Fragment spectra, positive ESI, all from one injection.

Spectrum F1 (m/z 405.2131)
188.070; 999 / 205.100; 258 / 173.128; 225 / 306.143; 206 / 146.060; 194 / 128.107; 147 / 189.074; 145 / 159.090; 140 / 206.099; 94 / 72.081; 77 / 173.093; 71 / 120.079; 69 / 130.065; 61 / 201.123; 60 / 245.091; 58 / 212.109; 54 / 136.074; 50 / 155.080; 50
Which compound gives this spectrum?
[M+H]+ of C20H28N4O5; probably CC(C)C(N)C(=O)NC(C(=O)NC(Cc1c[nH]c2ccccc12)C(=O)O)C(C)O or a near isomer. Likely class: Polypeptides. Confidence 0.71. Retention 3.7 min.
Chance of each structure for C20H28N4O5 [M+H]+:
CC(C)C(N)C(=O)NC(C(=O)NC(Cc1c[nH]c2ccccc12)C(=O)O)C(C)O (0.71)
none of these (0.29)
Peak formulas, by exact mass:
72.081: C4H10N+
128.107: C7H14NO+
130.065: C9H8N+
146.060: C9H8NO+
155.080: C7H11N2O2+
173.093: C7H13N2O3+
173.128: C8H17N2O2+
188.070: C11H10NO2+
201.123: C9H17N2O3+
205.100: C16H13+
245.091: C13H13N2O3+
306.143: C15H20N3O4+ (C5H9NO lost)

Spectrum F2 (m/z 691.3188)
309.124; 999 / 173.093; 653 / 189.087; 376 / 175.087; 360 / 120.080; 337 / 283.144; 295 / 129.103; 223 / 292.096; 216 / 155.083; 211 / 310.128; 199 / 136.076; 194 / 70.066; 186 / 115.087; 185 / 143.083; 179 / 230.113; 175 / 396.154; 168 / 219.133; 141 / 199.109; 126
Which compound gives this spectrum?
Best ion formula, uncertain: C33H47N4O12+. This scan alone may not settle the call. Confidence 0.69. Retention 3.7 min.
Peak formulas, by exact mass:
70.066: C4H8N+
115.087: C5H11N2O+
120.080: C8H10N+
129.103: C6H13N2O+
136.076: C8H10NO+
143.083: C6H11N2O2+
155.083: C7H11N2O2+
173.093: C7H13N2O3+
175.087: C10H11N2O+
189.087: C7H13N2O4+
199.109: C9H15N2O3+
219.133: C9H19N2O4+
230.113: C9H16N3O4+
283.144: C17H19N2O2+
309.124: C18H17N2O3+

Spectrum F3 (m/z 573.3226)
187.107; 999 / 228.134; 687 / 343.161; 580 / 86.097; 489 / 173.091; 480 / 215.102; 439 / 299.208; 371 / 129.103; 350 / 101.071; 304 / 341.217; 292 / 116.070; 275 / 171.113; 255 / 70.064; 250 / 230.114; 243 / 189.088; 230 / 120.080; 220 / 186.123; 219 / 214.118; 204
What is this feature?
Likely formula C25H44N6O9 ([M+H]+, ion C25H45N6O9+). This scan alone may not settle the call. Confidence 0.86. Retention 3.8 min.
Peak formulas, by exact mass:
70.064: C4H8N+
86.097: C5H12N+
101.071: C4H9N2O+
116.070: C5H10NO2+
120.080: C8H10N+
129.103: C6H13N2O+
171.113: C8H15N2O2+
173.091: C7H13N2O3+
186.123: C8H16N3O2+
187.107: C8H15N2O3+
214.118: C9H16N3O3+
228.134: C10H18N3O3+
230.114: C9H16N3O4+
299.208: C14H27N4O3+
343.161: C14H23N4O6+

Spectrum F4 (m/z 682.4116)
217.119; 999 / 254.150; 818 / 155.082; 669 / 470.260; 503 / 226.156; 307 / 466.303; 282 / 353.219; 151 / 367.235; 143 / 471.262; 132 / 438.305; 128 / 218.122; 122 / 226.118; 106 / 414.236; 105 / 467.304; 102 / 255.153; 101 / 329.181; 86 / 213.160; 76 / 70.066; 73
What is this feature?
Best ion formula, uncertain: C32H56N7O9+. Confidence 0.58. Retention 3.8 min.
Peak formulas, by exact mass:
70.066: C4H8N+
155.082: C7H11N2O2+
213.160: C11H21N2O2+
226.118: C10H16N3O3+
226.156: C11H20N3O2+
254.150: C12H20N3O3+

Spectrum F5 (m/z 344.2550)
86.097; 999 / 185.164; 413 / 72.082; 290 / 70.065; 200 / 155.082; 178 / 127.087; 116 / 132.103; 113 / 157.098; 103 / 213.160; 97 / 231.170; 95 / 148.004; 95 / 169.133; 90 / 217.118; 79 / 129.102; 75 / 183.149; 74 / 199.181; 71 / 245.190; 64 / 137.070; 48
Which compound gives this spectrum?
[M+H]+ of C17H33N3O4; a weak lead is Val-Leu-Ile, CCC(C)C(NC(=O)C(CC(C)C)NC(=O)C(N)C(C)C)C(=O)O or something close to it. Likely class: Polypeptides. Confidence 0.51. Retention 3.8 min.
Chance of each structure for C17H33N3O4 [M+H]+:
Val-Ile-Ile, CCC(C)C(NC(=O)C(NC(=O)C(N)C(C)C)C(C)CC)C(=O)O (0.06)
Val-Ile-Leu, CCC(C)C(NC(=O)C(N)C(C)C)C(=O)NC(CC(C)C)C(=O)O (0.04)
Val-Leu-Ile, CCC(C)C(NC(=O)C(CC(C)C)NC(=O)C(N)C(C)C)C(=O)O (0.03)
none of these (0.87)
Peak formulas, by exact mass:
70.065: C4H8N+
72.082: C4H10N+
86.097: C5H12N+
127.087: C6H11N2O+
129.102: C6H13N2O+
132.103: C6H14NO2+
137.070: C7H9N2O+
155.082: C7H11N2O2+
157.098: C7H13N2O2+
169.133: C9H17N2O+
183.149: C10H19N2O+
185.164: C10H21N2O+
199.181: C11H23N2O+
213.160: C11H21N2O2+
217.118: C9H17N2O4+
231.170: C11H23N2O3+

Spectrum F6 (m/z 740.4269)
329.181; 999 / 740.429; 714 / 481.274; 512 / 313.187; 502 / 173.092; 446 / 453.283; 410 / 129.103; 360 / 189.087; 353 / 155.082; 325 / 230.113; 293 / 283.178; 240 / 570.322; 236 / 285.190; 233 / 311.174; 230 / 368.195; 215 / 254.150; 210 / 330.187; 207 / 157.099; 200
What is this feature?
No confident formula. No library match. Retention 3.8 min.

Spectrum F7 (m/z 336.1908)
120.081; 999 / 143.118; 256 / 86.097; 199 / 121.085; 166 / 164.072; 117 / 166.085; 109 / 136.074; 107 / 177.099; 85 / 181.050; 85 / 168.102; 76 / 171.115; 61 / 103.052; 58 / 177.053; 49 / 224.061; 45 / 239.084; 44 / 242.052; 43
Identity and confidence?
Likely formula C17H25N3O4 ([M+H]+, ion C17H26N3O4+). Confidence 0.95. Retention 3.9 min.
Chance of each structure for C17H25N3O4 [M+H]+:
Gly-Leu-Phe, CC(C)CC(NC(=O)CN)C(=O)NC(Cc1ccccc1)C(=O)O (0.30)
Leu-Gly-Phe, CC(C)CC(N)C(=O)NCC(=O)NC(Cc1ccccc1)C(=O)O (0.17)
none of these (0.53)
Peak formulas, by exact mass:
86.097: C5H12N+
120.081: C8H10N+
143.118: C7H15N2O+
164.072: C9H10NO2+
166.085: C9H12NO2+
168.102: C9H14NO2+
181.050: C9H9O4+

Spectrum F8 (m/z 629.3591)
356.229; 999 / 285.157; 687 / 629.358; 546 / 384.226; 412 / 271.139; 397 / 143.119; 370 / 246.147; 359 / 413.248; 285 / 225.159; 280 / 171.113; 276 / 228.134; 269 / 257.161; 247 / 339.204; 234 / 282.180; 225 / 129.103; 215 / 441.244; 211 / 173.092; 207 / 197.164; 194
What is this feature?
Ranked ion formulas (unconfirmed): C31H53N2O11+ 0.11. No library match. Retention 3.9 min.

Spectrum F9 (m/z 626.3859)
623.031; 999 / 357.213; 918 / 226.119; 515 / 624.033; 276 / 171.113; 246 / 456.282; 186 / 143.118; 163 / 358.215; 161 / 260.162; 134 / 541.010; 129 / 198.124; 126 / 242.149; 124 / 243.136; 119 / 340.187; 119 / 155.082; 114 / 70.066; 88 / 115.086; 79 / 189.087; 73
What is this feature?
Fragments with one fitting formula: 115.086 C5H11N2O+, 70.066 C4H8N+. No confident formula. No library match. Retention 3.9 min.

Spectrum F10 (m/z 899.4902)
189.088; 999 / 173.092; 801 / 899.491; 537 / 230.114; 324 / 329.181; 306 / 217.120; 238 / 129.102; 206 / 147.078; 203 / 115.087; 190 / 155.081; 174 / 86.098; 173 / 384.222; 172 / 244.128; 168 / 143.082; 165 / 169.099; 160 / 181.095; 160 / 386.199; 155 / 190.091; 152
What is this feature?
Fragments with one fitting formula: 115.087 C5H11N2O+, 86.098 C5H12N+. Often a marker: 86.098 (leucine or isoleucine immonium); isomers are possible. No confident formula. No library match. Retention 3.9 min.

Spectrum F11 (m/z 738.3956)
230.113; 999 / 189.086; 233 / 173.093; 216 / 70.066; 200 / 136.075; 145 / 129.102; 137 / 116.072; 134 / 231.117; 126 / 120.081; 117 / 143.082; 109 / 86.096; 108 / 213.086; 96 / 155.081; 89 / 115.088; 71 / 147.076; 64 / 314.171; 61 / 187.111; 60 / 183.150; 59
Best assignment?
Fragments with one fitting formula: 120.081 C8H10N+, 116.072 C5H10NO2+, 115.088 C5H11N2O+, 86.096 C5H12N+, 70.066 C4H8N+. Often a marker: 70.066 (proline immonium); isomers are possible. No confident formula. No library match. Retention 4.0 min.

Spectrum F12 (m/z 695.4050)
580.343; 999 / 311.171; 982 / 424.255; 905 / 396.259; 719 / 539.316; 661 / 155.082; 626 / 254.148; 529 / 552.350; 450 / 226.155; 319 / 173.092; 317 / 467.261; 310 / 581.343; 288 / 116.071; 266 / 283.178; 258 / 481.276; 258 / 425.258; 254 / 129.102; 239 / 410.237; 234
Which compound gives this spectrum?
Best ion formula, uncertain: C32H55N8O9+. Confidence 0.51. Retention 4.0 min.
Peak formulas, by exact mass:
116.071: C5H10NO2+
129.102: C6H13N2O+
155.082: C7H11N2O2+
173.092: C7H13N2O3+
226.155: C11H20N3O2+
254.148: C12H20N3O3+

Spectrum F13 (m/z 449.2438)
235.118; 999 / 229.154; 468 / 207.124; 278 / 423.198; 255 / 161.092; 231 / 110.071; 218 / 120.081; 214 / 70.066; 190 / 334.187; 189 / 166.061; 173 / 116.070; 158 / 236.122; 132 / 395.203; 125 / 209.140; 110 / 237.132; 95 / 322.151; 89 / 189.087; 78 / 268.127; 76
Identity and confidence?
Reads as magnesium adduct ion (MgC17H37N4O8+). Confidence 0.81. Retention 4.0 min.

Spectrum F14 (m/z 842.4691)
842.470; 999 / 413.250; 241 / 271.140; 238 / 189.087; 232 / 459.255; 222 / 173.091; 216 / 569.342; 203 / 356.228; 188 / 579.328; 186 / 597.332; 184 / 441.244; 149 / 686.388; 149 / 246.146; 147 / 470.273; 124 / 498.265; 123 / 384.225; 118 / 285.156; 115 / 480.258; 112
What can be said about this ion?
No confident formula. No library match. Retention 4.0 min.

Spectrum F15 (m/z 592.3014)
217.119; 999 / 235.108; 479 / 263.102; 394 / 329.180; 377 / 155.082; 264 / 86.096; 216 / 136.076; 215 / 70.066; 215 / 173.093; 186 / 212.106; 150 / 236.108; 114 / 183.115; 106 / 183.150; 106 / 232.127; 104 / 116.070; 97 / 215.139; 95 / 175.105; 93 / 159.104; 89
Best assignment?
Best ion formula, uncertain: C28H42N5O9+. This scan alone may not settle the call. Confidence 0.72. Retention 4.0 min.
Peak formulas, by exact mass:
70.066: C4H8N+
86.096: C5H12N+
116.070: C5H10NO2+
136.076: C8H10NO+
155.082: C7H11N2O2+
173.093: C7H13N2O3+
183.115: C14H15+
183.150: C10H19N2O+
212.106: C14H14NO+
215.139: C10H19N2O3+
217.119: C9H17N2O4+
232.127: C9H18N3O4+
235.108: C12H15N2O3+
236.108: C16H14NO+
263.102: C13H15N2O4+

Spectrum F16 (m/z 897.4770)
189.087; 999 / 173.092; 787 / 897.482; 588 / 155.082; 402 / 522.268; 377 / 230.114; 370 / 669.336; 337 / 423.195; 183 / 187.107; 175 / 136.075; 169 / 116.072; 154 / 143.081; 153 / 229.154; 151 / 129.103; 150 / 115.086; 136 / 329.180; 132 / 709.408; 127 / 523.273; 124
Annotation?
Fragments with one fitting formula: 116.072 C5H10NO2+, 115.086 C5H11N2O+. No confident formula. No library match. Retention 4.0 min.

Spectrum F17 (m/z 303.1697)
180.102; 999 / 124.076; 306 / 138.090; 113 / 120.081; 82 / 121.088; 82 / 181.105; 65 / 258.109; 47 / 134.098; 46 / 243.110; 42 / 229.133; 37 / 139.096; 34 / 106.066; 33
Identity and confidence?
Best ion formula, uncertain: C17H23N2O3+. Confidence 0.53. Retention 4.1 min.
Peak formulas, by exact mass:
120.081: C8H10N+
121.088: C5H13O3+
124.076: C7H10NO+
138.090: C8H12NO+
180.102: C10H14NO2+

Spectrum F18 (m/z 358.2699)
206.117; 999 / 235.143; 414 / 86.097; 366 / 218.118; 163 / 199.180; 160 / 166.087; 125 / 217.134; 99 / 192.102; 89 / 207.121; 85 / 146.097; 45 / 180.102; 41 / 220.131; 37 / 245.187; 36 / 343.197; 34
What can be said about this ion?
Best ion formula, uncertain: C18H36N3O4+. Some main peaks are unassigned, so the spectrum may be mixed. Retention 4.1 min.

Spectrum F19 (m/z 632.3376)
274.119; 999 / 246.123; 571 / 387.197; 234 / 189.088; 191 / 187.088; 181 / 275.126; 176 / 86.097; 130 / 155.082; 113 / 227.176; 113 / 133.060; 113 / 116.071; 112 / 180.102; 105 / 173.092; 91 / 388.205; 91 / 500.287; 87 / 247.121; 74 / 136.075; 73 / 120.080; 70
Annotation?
[M+H]+ of C30H45N7O8; a weak lead is CCC(C)C(NC(=O)C(CC(C)C)NC(=O)C(Cc1c[nH]c2ccccc12)NC(=O)C(N)CO)C(=O)NC(CC(N)=O)C(=O)O or something close to it. Confidence 0.52. Retention 4.1 min.
Chance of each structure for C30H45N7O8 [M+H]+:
CCC(C)C(NC(=O)C(CC(C)C)NC(=O)C(Cc1c[nH]c2ccccc12)NC(=O)C(N)CO)C(=O)NC(CC(N)=O)C(=O)O (0.13)
CC(C)CC(NC(=O)C(CC(C)C)NC(=O)C(Cc1c[nH]c2ccccc12)NC(=O)C(N)CO)C(=O)NC(CC(N)=O)C(=O)O (in silico) (0.04)
none of these (0.83)
Peak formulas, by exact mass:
86.097: C5H12N+
116.071: C5H10NO2+
120.080: C8H10N+
133.060: C4H9N2O3+
136.075: C8H10NO+
155.082: C7H11N2O2+
173.092: C7H13N2O3+
180.102: C10H14NO2+
187.088: C11H11N2O+
227.176: C12H23N2O2+
246.123: C13H16N3O2+
274.119: C14H16N3O3+

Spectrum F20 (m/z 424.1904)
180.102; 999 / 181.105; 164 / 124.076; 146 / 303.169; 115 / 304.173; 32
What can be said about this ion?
Ranked ion formulas (unconfirmed): C16H30N3O10+ 0.12. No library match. Retention 4.1 min.

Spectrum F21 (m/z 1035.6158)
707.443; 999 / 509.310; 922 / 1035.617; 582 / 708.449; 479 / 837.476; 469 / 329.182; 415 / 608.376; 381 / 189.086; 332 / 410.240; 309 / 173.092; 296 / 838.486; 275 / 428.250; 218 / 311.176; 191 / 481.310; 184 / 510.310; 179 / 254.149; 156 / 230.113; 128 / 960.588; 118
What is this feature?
Best ion formula, uncertain: C48H83N12O13+. Confidence 0.58. Retention 4.1 min.
Peak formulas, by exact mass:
173.092: C7H13N2O3+
960.588: C46H78N11O11+ (C2H5NO2 lost)
1035.617: C48H83N12O13+ (precursor)

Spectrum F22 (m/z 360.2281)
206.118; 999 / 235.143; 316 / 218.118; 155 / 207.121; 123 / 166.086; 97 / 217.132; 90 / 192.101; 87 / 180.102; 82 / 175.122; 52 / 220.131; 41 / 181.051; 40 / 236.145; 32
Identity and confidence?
Best ion formula, uncertain: C20H30N3O3+. Confidence 0.73. Retention 4.1 min.
Peak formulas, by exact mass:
166.086: C9H12NO2+
175.122: C11H15N2+
180.102: C10H14NO2+
192.101: C11H14NO2+
206.118: C12H16NO2+
217.132: C13H17N2O+
218.118: C13H16NO2+
220.131: C13H18NO2+
235.143: C13H19N2O2+

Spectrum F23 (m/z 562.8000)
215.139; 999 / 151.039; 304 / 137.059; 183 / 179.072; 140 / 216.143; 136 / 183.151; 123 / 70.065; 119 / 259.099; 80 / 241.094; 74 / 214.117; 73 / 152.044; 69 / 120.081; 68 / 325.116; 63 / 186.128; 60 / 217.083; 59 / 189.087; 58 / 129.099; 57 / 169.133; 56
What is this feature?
Fragments with one fitting formula: 70.065 C4H8N+. No confident formula. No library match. Retention 4.2 min.

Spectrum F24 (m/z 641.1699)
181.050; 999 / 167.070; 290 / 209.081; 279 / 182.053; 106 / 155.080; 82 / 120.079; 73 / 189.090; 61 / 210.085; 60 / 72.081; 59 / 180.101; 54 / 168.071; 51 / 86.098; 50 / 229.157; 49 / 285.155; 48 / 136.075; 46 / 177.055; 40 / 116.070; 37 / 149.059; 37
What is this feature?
Best ion formula, uncertain: C28H33O17+. Confidence 0.67. Retention 4.2 min.
Peak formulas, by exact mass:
167.070: C9H11O3+
177.055: C10H9O3+
181.050: C9H9O4+
189.090: C12H13O2+
209.081: C11H13O4+
229.157: C16H21O+

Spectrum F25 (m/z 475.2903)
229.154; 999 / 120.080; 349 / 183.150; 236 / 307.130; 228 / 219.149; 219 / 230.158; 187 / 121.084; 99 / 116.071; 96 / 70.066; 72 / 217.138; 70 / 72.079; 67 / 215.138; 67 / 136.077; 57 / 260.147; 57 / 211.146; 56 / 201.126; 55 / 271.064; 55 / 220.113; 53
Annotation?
Likely formula C25H38N4O5 ([M+H]+, ion C25H39N4O5+). This scan alone may not settle the call. Confidence 0.71. Retention 4.2 min.
Chance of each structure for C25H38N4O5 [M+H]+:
CCC(C)C(NC(=O)C1CCCN1C(=O)C(N)Cc1ccccc1)C(=O)NC(C(=O)O)C(C)C (0.06)
CCC(C)C(NC(=O)C1CCCN1C(=O)C(Cc1ccccc1)NC(=O)C(N)C(C)C)C(=O)O (in silico) (0.04)
CCC(C)C(NC(=O)C1CCCN1C(=O)C(NC(=O)C(N)Cc1ccccc1)C(C)C)C(=O)O (in silico) (0.03)
none of these (0.87)
Peak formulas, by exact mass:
70.066: C4H8N+
72.079: C4H10N+
116.071: C5H10NO2+
120.080: C8H10N+
136.077: C8H10NO+
183.150: C10H19N2O+
211.146: C16H19+
215.138: C10H19N2O3+
219.149: C13H19N2O+
220.113: C16H14N+
229.154: C11H21N2O3+
260.147: C12H22NO5+
307.130: C15H19N2O5+

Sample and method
Species: Acinonyx jubatus
Instrument: maXis
Treatment: original diet (Special Beef)
Method: C18 positive ESI maXis
Material: feces
Health: healthy
Title: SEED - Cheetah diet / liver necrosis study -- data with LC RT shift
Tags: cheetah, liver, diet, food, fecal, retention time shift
